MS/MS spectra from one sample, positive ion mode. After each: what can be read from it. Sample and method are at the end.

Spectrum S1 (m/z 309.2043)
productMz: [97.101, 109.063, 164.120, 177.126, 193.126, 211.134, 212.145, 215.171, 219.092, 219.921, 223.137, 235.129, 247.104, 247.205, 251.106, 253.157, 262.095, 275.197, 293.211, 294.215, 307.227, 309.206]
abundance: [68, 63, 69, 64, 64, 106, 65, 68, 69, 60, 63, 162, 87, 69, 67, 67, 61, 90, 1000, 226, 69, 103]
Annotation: Composition C16H30NaO4+; not identified further. A better scan would help confirm this. RT 289 s.

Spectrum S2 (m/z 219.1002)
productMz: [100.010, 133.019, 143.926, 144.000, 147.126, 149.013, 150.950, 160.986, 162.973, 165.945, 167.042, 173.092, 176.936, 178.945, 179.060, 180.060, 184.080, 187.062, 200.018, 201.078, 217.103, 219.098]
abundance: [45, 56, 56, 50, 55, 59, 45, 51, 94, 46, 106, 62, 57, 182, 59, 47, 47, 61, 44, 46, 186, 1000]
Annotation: Composition C11H16NaO3+; not identified further. This ion alone may not settle the call. RT 161 s.

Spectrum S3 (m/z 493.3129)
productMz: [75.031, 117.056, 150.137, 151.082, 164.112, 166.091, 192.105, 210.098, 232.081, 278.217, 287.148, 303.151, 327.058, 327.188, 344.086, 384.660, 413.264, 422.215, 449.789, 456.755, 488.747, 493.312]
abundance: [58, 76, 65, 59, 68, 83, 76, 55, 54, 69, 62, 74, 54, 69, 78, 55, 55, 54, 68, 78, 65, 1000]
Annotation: Composition C26H46NaO7+; not identified further. This ion alone may not settle the call. RT 330 s.

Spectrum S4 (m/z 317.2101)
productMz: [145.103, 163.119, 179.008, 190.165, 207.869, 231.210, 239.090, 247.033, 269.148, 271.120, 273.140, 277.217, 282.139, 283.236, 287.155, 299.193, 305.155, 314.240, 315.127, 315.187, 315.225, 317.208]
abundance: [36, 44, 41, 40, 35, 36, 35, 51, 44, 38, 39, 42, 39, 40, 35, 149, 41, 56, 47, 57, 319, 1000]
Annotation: Tentative composition C20H29O3+. A better scan would help confirm this. RT 266 s.

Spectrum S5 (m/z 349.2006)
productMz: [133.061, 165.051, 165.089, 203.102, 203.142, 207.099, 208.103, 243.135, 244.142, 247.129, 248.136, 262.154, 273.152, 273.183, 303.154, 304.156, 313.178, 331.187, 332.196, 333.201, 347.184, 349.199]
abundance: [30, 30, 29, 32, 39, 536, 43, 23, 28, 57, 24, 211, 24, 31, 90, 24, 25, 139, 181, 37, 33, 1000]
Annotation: C18H30NaO5+; most likely C18H30O5 as [M+Na]+. No structure assigned. Confidence 0.86. RT 205 s.
Annotated peaks: m/z 133.061 C7H10NaO+; m/z 165.051 C7H10NaO3+ loss of C11H20O2; m/z 165.089 C8H14NaO2+ loss of C10H16O3; m/z 203.102 C11H16NaO2+ loss of C7H14O3; m/z 243.135 C14H20NaO2+ loss of C4H10O3; m/z 247.129 C13H20NaO3+ loss of C5H10O2; m/z 303.154 C16H24NaO4+ loss of C2H6O; m/z 331.187 C18H28NaO4+ loss of H2O; m/z 349.199 C18H30NaO5+ (precursor)

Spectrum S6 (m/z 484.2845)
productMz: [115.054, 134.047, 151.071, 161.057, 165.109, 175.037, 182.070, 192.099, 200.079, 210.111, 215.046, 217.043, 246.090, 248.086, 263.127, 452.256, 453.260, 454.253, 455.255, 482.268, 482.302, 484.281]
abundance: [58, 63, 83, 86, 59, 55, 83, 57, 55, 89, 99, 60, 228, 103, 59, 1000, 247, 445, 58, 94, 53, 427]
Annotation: Tentative composition C26H43ClNO5+. Confidence 0.65. RT 365 s.
Annotated peaks: m/z 115.054 C9H7+; m/z 175.037 C10H7O3+; m/z 210.111 C11H16NO3+; m/z 215.046 C10H12ClO3+; m/z 217.043 C13H10ClO+; m/z 248.086 C14H15ClNO+; m/z 263.127 C15H19O4+; m/z 452.256 C25H39ClNO4+ loss of CH4O; m/z 484.281 C26H43ClNO5+ (precursor)
Possible structures for C26H42ClNO5 [M+H]+ (probability): Malyngamide I, CCCCCCCC(CC=CCCC(=O)N(C)CC(=CCl)C12OC1CC(O)C(C)C2=O)OC, p=0.38; none of these, p=0.62

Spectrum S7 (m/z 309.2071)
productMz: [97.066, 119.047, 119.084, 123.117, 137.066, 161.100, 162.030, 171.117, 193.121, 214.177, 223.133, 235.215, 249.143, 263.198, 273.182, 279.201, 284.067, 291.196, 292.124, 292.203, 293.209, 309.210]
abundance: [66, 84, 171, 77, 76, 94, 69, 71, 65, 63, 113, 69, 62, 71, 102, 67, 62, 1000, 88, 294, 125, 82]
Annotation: Tentative composition C18H29O4+. Confidence 0.83. RT 255 s.
Annotated peaks: m/z 97.066 C6H9O+; m/z 119.084 C9H11+ loss of C9H18O4; m/z 123.117 C9H15+ loss of C9H14O4; m/z 193.121 C12H17O2+ loss of C6H12O2; m/z 223.133 C13H19O3+ loss of C5H10O; m/z 263.198 C17H27O2+ loss of CH2O2; m/z 273.182 C18H25O2+ loss of 2 H2O; m/z 291.196 C18H27O3+ loss of H2O; m/z 309.210 C18H29O4+ (precursor)

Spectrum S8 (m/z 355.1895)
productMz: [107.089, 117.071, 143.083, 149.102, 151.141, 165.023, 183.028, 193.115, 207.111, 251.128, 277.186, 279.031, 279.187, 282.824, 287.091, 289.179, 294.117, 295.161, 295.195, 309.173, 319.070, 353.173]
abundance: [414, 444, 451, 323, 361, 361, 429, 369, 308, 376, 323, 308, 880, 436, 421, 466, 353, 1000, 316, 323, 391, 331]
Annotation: Tentative composition C20H28NaO4+. A better scan would help confirm this. RT 220 s.

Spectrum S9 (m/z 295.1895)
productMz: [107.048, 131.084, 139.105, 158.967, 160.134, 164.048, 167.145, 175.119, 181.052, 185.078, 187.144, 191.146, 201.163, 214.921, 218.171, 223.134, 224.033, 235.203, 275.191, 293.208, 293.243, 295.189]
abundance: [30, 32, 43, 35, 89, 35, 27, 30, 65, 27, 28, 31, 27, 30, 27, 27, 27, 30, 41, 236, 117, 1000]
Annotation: Tentative composition C17H27O4+. A better scan would help confirm this. RT 259 s.

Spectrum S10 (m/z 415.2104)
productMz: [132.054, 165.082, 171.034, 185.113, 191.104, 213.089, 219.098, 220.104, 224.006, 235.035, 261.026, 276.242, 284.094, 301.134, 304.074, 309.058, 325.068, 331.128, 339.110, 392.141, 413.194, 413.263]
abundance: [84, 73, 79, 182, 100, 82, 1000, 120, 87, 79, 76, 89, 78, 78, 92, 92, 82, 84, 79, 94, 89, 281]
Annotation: Composition C22H32NaO6+; not identified further. A better scan would help confirm this. Confidence 0.93. RT 167 s.
Annotated peaks: m/z 185.113 C8H18NaO3+; m/z 219.098 C11H16NaO3+ loss of C11H16O3

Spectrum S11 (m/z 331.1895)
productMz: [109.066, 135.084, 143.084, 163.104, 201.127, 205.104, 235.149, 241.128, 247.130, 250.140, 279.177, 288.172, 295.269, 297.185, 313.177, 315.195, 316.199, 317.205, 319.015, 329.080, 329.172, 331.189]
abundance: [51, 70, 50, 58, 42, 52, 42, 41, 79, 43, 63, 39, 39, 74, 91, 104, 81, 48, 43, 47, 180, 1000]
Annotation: Tentative composition C20H27O4+. RT 204 s.

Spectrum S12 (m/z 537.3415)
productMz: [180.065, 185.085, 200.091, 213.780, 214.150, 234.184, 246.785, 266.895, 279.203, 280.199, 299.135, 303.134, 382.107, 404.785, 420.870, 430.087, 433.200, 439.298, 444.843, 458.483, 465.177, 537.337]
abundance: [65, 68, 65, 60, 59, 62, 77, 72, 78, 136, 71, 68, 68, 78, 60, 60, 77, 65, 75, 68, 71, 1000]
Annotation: Tentative composition C28H50NaO8+. A better scan would help confirm this. RT 330 s.

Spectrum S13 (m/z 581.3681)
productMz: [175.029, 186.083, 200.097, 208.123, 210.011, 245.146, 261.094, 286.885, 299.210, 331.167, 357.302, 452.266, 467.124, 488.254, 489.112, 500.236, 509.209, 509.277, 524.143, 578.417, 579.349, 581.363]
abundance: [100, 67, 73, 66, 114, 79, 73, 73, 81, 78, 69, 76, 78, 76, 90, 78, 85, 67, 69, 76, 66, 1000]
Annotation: Tentative composition C30H54NaO9+. This ion alone may not settle the call. RT 330 s.

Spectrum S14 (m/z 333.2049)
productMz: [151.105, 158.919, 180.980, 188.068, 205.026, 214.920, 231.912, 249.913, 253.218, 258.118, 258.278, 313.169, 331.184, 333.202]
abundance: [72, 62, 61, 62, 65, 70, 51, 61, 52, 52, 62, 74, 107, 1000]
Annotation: Tentative composition C18H30NaO4+. This ion alone may not settle the call. RT 282 s.

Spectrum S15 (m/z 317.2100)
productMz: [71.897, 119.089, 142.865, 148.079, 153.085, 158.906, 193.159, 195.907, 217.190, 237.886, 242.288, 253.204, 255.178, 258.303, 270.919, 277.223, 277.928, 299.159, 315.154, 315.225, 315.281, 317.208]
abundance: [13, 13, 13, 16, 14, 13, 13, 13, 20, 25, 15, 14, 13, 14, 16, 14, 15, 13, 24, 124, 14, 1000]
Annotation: Tentative composition C20H29O3+. A better scan would help confirm this. RT 344 s.

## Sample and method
Sample origin: Cyanobacteria
Mass spectrometer: maXis
Preparation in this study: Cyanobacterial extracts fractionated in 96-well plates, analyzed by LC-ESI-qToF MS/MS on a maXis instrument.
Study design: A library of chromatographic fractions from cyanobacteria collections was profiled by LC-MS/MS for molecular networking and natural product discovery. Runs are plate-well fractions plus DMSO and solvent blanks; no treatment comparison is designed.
Sample metadata: method: LC-ESI-qToF MS/MS, maXis
Dataset: Cyanobacteria
Accession: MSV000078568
